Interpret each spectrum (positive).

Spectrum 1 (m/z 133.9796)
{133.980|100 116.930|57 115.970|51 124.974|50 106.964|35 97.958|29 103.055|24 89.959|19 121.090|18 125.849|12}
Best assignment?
Reads as inorganic or metal-containing ion. It comes off at 1.6 min.

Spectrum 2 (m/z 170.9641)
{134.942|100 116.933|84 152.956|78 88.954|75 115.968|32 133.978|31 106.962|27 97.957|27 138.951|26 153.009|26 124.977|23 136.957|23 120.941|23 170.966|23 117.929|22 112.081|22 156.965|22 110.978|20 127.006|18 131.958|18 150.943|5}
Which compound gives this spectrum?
Reads as inorganic or metal-containing ion. It comes off at 1.6 min.

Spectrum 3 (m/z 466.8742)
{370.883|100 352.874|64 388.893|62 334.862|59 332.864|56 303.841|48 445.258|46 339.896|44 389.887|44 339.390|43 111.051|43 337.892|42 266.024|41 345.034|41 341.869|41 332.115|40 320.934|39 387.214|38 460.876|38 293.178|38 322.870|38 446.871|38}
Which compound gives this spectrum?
Reads as inorganic or metal-containing ion. It comes off at 1.8 min.

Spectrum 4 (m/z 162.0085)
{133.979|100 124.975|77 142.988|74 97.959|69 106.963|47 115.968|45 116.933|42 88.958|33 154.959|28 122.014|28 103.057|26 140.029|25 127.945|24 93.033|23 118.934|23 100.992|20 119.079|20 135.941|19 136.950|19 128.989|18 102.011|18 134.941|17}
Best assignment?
Reads as inorganic or metal-containing ion. It comes off at 1.7 min.

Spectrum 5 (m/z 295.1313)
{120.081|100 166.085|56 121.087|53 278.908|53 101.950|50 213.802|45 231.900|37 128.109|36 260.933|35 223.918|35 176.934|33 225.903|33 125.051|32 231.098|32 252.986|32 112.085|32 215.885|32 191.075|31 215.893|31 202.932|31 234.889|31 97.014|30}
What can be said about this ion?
Ion C14H19N2O5+, likely [M+H]+ of C14H18N2O5; structure open. Some main peaks are unassigned, so the spectrum may be mixed. It comes off at 1.5 min.

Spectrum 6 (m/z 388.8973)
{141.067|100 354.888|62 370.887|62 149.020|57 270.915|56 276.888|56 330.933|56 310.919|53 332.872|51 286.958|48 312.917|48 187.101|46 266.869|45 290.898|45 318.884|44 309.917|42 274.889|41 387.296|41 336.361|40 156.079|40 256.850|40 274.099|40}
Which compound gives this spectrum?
Reads as inorganic or metal-containing ion. It comes off at 1.5 min.

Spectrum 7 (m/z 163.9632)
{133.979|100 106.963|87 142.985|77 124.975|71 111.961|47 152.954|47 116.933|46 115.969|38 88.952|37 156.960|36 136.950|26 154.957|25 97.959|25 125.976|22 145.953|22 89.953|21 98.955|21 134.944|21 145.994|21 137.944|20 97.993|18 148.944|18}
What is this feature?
Reads as inorganic or metal-containing ion. It comes off at 1.6 min.

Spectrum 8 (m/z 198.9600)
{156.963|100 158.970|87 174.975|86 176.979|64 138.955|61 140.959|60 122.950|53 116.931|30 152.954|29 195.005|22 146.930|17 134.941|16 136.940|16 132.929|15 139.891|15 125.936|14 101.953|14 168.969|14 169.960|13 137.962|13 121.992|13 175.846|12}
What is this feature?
Reads as inorganic or metal-containing ion. It comes off at 1.6 min.

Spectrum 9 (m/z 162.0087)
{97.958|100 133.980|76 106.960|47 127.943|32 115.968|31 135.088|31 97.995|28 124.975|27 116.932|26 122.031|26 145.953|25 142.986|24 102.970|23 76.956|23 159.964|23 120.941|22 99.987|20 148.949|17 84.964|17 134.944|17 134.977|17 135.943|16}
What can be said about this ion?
Reads as inorganic or metal-containing ion. It comes off at 1.8 min.

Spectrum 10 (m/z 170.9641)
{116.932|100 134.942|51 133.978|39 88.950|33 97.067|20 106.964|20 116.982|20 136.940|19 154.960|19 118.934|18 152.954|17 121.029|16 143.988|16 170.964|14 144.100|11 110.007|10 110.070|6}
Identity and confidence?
Reads as inorganic or metal-containing ion. It comes off at 1.7 min.

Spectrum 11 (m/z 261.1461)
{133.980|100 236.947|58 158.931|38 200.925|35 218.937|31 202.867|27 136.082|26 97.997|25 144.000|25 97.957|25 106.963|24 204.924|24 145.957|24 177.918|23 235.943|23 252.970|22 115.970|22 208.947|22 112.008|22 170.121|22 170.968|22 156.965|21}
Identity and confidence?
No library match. No formula scored well. It comes off at 1.5 min.

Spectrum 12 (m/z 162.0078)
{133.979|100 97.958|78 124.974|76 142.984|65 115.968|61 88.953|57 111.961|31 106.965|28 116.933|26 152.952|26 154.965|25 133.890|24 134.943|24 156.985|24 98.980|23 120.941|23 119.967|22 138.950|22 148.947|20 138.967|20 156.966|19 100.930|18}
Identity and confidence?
Reads as inorganic or metal-containing ion. It comes off at 1.6 min.

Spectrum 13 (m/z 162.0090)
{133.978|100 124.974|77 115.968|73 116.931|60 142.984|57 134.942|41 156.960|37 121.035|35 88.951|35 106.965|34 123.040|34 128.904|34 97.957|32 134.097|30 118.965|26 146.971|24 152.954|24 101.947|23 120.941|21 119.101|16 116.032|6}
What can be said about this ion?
Reads as inorganic or metal-containing ion. It comes off at 1.8 min.

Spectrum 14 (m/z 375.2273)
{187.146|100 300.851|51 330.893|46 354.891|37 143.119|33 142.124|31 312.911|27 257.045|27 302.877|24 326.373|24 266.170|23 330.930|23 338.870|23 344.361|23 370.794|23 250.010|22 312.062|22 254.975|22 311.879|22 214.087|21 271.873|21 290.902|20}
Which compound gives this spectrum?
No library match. No formula scored well. It comes off at 1.5 min.

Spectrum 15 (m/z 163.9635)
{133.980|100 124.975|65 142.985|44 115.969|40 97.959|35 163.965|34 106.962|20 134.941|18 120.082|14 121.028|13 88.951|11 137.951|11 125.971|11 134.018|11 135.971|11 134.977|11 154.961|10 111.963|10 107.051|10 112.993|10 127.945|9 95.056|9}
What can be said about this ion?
Reads as inorganic or metal-containing ion. It comes off at 1.7 min.

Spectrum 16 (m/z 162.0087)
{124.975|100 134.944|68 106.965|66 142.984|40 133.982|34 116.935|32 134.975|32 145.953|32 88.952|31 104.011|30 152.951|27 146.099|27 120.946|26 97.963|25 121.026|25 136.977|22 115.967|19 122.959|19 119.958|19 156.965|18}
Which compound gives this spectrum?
Reads as inorganic or metal-containing ion. It comes off at 1.8 min.

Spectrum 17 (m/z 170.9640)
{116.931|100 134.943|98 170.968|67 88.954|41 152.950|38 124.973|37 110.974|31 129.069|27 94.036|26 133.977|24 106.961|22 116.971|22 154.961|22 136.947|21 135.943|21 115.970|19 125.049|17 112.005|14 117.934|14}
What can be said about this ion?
Reads as inorganic or metal-containing ion. It comes off at 1.7 min.

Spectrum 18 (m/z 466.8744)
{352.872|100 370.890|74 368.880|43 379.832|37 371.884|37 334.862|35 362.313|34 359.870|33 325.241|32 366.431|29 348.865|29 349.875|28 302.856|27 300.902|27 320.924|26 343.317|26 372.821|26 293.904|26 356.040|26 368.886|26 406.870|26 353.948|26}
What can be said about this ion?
Reads as inorganic or metal-containing ion. It comes off at 1.8 min.

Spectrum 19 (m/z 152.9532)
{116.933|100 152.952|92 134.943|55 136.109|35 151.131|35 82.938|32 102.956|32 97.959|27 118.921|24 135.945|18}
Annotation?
Reads as inorganic or metal-containing ion. It comes off at 1.7 min.

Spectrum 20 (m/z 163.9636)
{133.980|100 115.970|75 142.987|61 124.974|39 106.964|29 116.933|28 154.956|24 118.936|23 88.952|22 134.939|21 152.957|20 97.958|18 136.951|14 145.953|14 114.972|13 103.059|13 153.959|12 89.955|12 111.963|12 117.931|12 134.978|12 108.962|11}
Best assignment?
Reads as inorganic or metal-containing ion. It comes off at 1.7 min.

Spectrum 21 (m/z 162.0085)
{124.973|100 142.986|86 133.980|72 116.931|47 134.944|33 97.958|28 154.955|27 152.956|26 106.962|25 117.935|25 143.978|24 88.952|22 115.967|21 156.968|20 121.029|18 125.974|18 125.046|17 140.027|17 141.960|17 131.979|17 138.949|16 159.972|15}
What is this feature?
Reads as inorganic or metal-containing ion. It comes off at 1.7 min.

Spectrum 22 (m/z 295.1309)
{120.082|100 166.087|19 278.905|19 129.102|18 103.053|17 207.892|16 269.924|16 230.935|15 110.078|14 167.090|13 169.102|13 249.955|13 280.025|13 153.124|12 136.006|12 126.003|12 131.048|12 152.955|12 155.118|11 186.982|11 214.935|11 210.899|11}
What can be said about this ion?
Composition C14H19N2O5+; not identified further. Some main peaks are unassigned, so the spectrum may be mixed. It comes off at 1.6 min.

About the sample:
Source: Homo sapiens
MS platform: maXis
Preparation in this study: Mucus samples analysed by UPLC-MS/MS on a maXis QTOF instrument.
Material: sinus mucus
Title: CF sinusitis samples
